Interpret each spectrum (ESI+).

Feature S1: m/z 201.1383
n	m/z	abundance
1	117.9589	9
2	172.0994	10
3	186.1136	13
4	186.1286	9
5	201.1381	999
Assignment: Ion formula probably C13H17N2+. Observed at 9.5 min.

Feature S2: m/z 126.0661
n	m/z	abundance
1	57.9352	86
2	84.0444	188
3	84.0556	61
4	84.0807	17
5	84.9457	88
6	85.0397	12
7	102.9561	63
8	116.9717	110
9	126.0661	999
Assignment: Likely formula C5H7N3O ([M+H]+, ion C5H8N3O+). Observed at 9.5 min.

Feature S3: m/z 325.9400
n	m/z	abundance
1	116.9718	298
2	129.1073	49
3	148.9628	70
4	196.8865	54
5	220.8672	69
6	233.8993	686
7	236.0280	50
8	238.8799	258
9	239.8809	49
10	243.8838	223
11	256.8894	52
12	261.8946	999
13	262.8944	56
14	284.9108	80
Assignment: Reads as inorganic or metal-containing ion. Observed at 9.6 min.

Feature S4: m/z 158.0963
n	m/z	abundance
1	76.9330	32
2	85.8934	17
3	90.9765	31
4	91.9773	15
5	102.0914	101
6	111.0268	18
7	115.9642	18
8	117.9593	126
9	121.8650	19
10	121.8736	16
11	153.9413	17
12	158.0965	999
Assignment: Reads as inorganic or metal-containing ion. This scan alone may not settle the call. Observed at 9.5 min.

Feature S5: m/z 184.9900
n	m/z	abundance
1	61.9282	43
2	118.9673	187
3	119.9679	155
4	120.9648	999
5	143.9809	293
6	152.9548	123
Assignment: Reads as inorganic or metal-containing ion. Observed at 9.6 min.

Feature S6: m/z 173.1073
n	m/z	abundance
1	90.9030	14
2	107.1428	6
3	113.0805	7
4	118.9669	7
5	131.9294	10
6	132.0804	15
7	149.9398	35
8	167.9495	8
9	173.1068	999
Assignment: Reads as inorganic or metal-containing ion. Observed at 9.4 min.

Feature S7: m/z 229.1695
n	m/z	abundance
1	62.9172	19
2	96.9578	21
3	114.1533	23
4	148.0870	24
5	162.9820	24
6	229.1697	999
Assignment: Ion formula probably C15H21N2+. This scan alone may not settle the call. Observed at 9.4 min.

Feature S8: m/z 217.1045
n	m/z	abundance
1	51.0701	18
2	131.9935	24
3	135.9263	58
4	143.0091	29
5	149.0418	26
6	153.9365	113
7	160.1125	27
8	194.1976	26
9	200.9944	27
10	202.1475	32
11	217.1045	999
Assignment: Reads as inorganic or metal-containing ion. This scan alone may not settle the call. Observed at 9.4 min.

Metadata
Species: Rattus
MS platform: Q Exactive
Preparation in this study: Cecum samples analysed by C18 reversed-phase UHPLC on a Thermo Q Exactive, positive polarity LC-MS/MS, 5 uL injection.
Material: cecum
Method: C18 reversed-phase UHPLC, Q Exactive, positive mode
Project: SEED - Rat Cecum
Keywords: SEED, CMI, rat, cecum
